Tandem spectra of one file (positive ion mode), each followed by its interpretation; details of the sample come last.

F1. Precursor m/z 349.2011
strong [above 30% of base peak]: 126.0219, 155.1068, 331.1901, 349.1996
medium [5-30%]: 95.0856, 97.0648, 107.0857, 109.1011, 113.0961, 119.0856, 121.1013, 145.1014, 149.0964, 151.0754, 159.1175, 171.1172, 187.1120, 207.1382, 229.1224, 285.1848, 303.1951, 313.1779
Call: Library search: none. Formula: undetermined. By mass alone: 155.1068 C9H15O2+, 113.0961 C7H13O+, 107.0857 C8H11+, 97.0648 C6H9O+, 95.0856 C7H11+. It comes off at 528 s.

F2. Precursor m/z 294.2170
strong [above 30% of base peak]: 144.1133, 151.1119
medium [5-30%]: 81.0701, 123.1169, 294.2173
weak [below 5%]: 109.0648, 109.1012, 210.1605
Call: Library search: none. Formula: undetermined. By mass alone: 151.1119 C10H15O+, 144.1133 C6H14N3O+, 123.1169 C9H15+, 81.0701 C6H9+. It comes off at 530 s.

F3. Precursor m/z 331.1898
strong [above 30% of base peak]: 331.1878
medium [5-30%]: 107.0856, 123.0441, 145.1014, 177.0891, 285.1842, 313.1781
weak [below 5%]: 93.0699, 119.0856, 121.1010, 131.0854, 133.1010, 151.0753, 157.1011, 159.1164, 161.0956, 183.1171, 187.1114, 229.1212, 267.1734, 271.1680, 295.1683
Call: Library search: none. Formula: undetermined. By mass alone: 159.1164 C12H15+, 123.0441 C7H7O2+, 119.0856 C9H11+, 107.0856 C8H11+, 93.0699 C7H9+. It comes off at 533 s.

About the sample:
Source given for the study: environmental samples
Acquired on: Q Exactive
Material: seawater dissolved organic matter
Extract: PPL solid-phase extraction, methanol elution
Latitude and longitude as deposited: 34.85 N, 121.52 W
Method: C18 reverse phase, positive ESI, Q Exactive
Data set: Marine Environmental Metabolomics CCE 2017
